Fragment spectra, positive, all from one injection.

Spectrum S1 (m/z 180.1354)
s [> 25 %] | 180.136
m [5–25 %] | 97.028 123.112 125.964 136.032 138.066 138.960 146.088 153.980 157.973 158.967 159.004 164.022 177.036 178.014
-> Tentative composition C9H19NNaO+. Another ion of the same compound would help confirm this. RT 252 s.

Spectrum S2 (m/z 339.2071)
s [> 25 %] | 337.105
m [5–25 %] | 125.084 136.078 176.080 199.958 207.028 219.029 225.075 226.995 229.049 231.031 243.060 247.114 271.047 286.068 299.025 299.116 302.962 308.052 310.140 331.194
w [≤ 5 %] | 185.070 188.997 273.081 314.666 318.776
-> Tentative composition C21H27N2O2+. Much of the strong signal is not assigned to this ion. RT 197 s.

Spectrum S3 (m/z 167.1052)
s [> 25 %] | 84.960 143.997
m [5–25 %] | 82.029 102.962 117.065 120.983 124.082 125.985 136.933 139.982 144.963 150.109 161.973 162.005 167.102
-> No confident match or formula. RT 125 s.

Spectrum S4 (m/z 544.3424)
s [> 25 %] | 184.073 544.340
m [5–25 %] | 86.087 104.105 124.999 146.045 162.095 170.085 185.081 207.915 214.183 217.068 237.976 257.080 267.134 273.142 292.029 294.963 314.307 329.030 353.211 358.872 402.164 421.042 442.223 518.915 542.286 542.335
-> Tentative composition C28H51NO7P+. Likely class: Glycerophospholipids. RT 350 s.
Peaks:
m/z 124.999 C2H6O4P+
m/z 146.045 C5H8NO4+
m/z 184.073 C5H15NO4P+
m/z 185.081 C9H13O4+
m/z 267.134 C11H24O5P+
m/z 314.307 C19H40NO2+
m/z 353.211 C16H34O6P+ (loss of C12H17NO)

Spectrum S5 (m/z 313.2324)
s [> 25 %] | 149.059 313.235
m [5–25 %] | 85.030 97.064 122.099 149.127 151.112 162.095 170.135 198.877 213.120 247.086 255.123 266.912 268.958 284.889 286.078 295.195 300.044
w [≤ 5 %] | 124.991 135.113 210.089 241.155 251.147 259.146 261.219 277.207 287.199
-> Fragments with one fitting formula: 151.112 C10H15O+, 135.113 C5H15N2O2+. RT 330 s.

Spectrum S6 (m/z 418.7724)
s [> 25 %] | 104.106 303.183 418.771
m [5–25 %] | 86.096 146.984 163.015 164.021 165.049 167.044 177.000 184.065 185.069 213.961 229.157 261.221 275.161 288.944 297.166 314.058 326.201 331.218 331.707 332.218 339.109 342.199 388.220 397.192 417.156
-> Fragments with one fitting formula: 104.106 C5H14NO+, 86.096 C5H12N+. RT 376 s.

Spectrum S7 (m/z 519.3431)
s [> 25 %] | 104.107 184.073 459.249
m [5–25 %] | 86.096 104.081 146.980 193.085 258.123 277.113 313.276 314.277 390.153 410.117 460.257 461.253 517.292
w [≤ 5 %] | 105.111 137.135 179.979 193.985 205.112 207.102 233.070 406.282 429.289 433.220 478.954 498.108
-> Fragments with one fitting formula: 104.107 C5H14NO+, 104.081 C3H10N3O+, 86.096 C5H12N+. RT 374 s.

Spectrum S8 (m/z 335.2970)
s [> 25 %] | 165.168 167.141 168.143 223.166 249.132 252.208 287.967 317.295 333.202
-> Tentative composition C22H39O2+. This scan alone may not settle the call. Much of the strong signal is not assigned to this ion. RT 471 s.

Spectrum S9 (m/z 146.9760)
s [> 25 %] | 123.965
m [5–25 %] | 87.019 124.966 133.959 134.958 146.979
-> Reads as inorganic or metal-containing ion. RT 522 s.

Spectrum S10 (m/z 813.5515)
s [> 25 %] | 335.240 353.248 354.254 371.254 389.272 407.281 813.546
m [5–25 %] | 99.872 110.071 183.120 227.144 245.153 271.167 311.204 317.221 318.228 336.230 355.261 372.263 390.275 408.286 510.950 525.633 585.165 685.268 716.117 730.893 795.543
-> Tentative composition C48H77O10+. This scan alone may not settle the call. RT 254 s.

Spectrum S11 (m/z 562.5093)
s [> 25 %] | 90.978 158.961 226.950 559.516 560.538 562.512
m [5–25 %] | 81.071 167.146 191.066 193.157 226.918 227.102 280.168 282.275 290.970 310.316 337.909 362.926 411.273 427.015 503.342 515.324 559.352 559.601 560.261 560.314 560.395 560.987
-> Fragments with one fitting formula: 81.071 C6H9+. RT 602 s.

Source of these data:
Sample origin: Homo sapiens
Instrument: impact
Study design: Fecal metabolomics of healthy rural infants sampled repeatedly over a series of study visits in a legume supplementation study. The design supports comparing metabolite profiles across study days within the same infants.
Extract: ethanol-water (9:1)
Time: day 24
Method: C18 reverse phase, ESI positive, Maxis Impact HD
Material: feces
Clinical group: healthy
Project: Malawi Legume Study
MassIVE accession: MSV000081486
